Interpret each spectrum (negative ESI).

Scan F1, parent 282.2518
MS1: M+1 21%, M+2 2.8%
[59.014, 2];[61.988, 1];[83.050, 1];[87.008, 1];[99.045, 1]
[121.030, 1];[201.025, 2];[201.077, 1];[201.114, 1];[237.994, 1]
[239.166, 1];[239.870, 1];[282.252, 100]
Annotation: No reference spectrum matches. No confident formula. It comes off at 21.5 min. Energy setting: 30.

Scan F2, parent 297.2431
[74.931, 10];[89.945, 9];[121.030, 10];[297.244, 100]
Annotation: Ion formula probably C18H33O3-. The spectrum may be mixed. It comes off at 21.5 min. Energy setting: 30.

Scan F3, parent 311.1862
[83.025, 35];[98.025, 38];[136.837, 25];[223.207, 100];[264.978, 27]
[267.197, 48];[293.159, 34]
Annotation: The ion is C17H27O5-. This scan alone may not settle the call. The spectrum may be mixed. It comes off at 21.5 min. Energy setting: 30.

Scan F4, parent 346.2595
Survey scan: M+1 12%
[59.014, 100] <C2H3O2->;[66.910, 10];[82.064, 11];[96.110, 12];[164.110, 14]
[235.975, 18]
Annotation: The ion is C18H36NO5-. This scan alone may not settle the call. It comes off at 21.5 min. Energy setting: 30.

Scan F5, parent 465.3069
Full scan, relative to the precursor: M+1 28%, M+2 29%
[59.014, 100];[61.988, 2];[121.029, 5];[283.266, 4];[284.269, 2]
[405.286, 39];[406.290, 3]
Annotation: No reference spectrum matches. Ranked ion formulas (unconfirmed): C23H45O9- 0.36; C24H49O4S2- 0.12. Losses from the precursor: C2H4O2 to 405.286. It comes off at 21.6 min. Energy setting: 30.

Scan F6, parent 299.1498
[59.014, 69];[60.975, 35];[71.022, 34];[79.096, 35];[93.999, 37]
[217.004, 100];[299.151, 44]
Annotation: Ion formula probably C15H23O6-. This scan alone may not settle the call. The spectrum may be mixed. It comes off at 21.6 min. Energy setting: 30.

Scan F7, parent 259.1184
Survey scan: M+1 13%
[96.122, 13];[121.029, 100] <C7H5O2->;[259.118, 38] <C12H19O6- (precursor)>
Annotation: The ion is C12H19O6-. This scan alone may not settle the call. It comes off at 21.6 min. Energy setting: 30.

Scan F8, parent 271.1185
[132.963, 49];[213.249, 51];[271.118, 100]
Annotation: The ion is C13H19O6-. This scan alone may not settle the call. The spectrum may be mixed. It comes off at 21.6 min. Energy setting: 30.

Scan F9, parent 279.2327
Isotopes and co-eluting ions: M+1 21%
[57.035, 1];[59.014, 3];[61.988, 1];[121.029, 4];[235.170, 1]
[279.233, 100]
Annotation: The ion is C18H31O2-. It comes off at 21.6 min. Energy setting: 30.

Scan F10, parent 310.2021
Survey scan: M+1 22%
[77.939, 10];[98.024, 100] <C4H4NO2->;[220.834, 12];[248.204, 13];[266.214, 19]
Annotation: Ion formula probably C17H28NO4-. It comes off at 21.6 min. Energy setting: 30.

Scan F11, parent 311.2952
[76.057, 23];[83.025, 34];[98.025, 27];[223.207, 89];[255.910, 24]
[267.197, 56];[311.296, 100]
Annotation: Ion C20H39O2-, likely [M-H]- of C20H40O2; structure open. The spectrum may be mixed. It comes off at 21.6 min. Energy setting: 30.

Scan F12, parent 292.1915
[59.014, 63] <C2H3O2->;[61.988, 83];[176.010, 20];[193.159, 100] <C13H21O- (loss of C4H5NO2)>;[248.202, 62] <C16H26NO- (loss of CO2)>
[249.188, 44]
Annotation: Ion formula probably C17H26NO3-. Another ion of the same compound would help confirm this. The spectrum may be mixed. It comes off at 21.6 min. Energy setting: 30.

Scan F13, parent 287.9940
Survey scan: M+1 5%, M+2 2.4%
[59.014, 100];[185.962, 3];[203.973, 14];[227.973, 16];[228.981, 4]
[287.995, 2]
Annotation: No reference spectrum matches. Ranked ion formulas (unconfirmed): C8H8N3O5P2- 0.62. The first would be C8H9N3O5P2 as [M-H]-. Assuming C8H8N3O5P2-: fragments: 227.973 C6H4N3O3P2-, 203.973 C4H4N3O3P2-, 59.014 C2H3O2-. Losses from the precursor: C2H4O2 to 227.973. It comes off at 21.6 min. Energy setting: 30.

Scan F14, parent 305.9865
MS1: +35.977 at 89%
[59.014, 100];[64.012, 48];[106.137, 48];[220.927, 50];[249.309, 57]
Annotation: Likely inorganic or metal-containing ion. This scan alone may not settle the call. It comes off at 21.6 min. Energy setting: 30.

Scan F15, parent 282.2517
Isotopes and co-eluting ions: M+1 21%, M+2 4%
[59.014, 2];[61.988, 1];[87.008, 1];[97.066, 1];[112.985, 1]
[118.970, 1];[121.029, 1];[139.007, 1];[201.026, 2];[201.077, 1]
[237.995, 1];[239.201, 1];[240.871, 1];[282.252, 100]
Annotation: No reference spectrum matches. No confident formula. It comes off at 21.6 min. Energy setting: 30.

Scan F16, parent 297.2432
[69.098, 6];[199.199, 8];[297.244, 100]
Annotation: Ion formula probably C18H33O3-. This scan alone may not settle the call. The spectrum may be mixed. It comes off at 21.6 min. Energy setting: 30.

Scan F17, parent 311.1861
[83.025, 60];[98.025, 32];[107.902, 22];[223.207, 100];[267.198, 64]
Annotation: Ion formula probably C17H27O5-. This scan alone may not settle the call. The spectrum may be mixed. It comes off at 21.6 min. Energy setting: 30.

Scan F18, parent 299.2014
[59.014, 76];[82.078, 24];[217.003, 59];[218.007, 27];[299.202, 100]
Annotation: The ion is C20H27O2-. This scan alone may not settle the call. The spectrum may be mixed. It comes off at 21.6 min. Energy setting: 30.

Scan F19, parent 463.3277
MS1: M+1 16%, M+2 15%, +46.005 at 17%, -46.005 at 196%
[59.014, 63] <C2H3O2->;[65.011, 23];[170.998, 24];[283.265, 100] <C18H35O2->;[398.675, 27]
Annotation: Ion formula probably C24H47O8-. This scan alone may not settle the call. It comes off at 21.6 min. Energy setting: 30.

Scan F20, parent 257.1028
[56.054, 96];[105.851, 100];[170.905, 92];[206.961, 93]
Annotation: Ion formula probably C12H17O6-. This scan alone may not settle the call. The spectrum may be mixed. It comes off at 21.7 min. Energy setting: 30.

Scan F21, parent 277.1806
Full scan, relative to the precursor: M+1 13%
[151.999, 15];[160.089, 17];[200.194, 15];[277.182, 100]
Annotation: Ion formula probably C17H25O3-. It comes off at 21.7 min. Energy setting: 30.

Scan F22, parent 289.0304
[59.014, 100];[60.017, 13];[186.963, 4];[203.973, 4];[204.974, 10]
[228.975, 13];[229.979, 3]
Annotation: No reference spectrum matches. No confident formula. The spectrum may be mixed. It comes off at 21.7 min. Energy setting: 30.

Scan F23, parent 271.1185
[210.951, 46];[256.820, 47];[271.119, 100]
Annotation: The ion is C13H19O6-. This scan alone may not settle the call. The spectrum may be mixed. It comes off at 21.7 min. Energy setting: 30.

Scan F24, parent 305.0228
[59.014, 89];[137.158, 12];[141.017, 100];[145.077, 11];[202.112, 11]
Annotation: Likely salt cluster ion: C8H12O8Na3-. This scan alone may not settle the call. The spectrum may be mixed. It comes off at 21.7 min. Energy setting: 30.

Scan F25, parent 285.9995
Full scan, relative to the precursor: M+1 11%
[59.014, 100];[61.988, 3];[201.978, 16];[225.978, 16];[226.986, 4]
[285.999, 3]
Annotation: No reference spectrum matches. Ranked ion formulas (unconfirmed): C6H10ClN3O6P- 0.12. Losses from the precursor: C2H4O2 to 225.978. It comes off at 21.7 min. Energy setting: 30.

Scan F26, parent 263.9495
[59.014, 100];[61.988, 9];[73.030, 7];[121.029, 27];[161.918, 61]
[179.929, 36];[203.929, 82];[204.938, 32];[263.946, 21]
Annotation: Likely inorganic or metal-containing ion. This scan alone may not settle the call. It comes off at 21.7 min. Energy setting: 30.

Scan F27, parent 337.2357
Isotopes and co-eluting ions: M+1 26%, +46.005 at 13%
[107.136, 15];[109.116, 17];[255.233, 100] <C16H31O2- (loss of C2H3NaO2)>;[337.237, 18] <C18H34NaO4- (precursor)>
Annotation: Ion formula probably C18H34NaO4-. Another ion of the same compound would help confirm this. It comes off at 21.7 min. Energy setting: 30.

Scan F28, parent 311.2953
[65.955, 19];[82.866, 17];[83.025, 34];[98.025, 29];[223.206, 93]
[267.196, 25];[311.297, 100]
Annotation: Ion C20H39O2-, likely [M-H]- of C20H40O2; structure open. The spectrum may be mixed. It comes off at 21.7 min. Energy setting: 30.

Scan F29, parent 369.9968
[59.014, 100] <C2H3O2->;[81.939, 38];[99.009, 38];[227.974, 42]
Annotation: Ion formula probably C13H6F6NO3S-. This scan alone may not settle the call. The spectrum may be mixed. It comes off at 21.7 min. Energy setting: 30.
Ranked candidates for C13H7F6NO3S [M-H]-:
- Batabulin, COc1ccc(NS(=O)(=O)c2c(F)c(F)c(F)c(F)c2F)cc1F: 26%
- something else: 74%

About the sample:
Source: Caenorhabditis elegans
MS platform: Thermo Orbitrap ID-X Tribrid
Method: negative mode lipidomics, C18
Medium: NGM plates with OP50, 51 mM NaCl
Time: day 1 adult
Genotype: wild type
Material: whole worms (day 1 adults)
This injection: sample source: C.Elegans tissue
Dataset: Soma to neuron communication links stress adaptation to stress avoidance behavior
